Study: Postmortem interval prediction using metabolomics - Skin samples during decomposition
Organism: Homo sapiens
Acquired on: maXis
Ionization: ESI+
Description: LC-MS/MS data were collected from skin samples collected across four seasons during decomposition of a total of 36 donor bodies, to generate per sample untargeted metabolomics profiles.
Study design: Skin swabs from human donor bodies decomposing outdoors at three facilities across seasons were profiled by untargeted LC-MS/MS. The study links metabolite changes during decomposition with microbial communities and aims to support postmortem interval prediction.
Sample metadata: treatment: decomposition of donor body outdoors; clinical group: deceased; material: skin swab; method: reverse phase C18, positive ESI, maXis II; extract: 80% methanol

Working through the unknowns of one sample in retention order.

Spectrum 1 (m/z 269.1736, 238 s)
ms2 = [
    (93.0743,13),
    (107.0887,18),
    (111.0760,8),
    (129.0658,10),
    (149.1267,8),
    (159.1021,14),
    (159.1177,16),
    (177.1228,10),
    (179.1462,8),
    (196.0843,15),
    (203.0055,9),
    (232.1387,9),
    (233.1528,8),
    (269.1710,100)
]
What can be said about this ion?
Mass differences fit 2 H2O to 233.1528. No formula scored well. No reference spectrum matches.

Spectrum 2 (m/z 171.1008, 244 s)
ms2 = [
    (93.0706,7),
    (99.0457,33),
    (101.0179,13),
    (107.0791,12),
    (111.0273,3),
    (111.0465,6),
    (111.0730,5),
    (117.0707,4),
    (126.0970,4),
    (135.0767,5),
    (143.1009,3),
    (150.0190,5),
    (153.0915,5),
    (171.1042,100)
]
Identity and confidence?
Mass differences fit H2O to 153.0915, 3 H2O to 117.0707. By mass alone: 99.0457 C5H7O2+, 93.0706 C7H9+. No formula scored well. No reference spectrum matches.

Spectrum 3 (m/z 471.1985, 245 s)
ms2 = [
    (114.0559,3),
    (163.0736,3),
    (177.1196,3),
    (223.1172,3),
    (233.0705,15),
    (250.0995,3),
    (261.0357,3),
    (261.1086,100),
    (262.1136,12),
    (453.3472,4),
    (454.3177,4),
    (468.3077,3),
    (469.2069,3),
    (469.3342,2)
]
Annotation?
Ion C24H32NaO8+, likely [M+Na]+ of C24H32O8; structure open. A better scan would help confirm this.
Peak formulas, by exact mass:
  261.1086: C13H18NaO4+
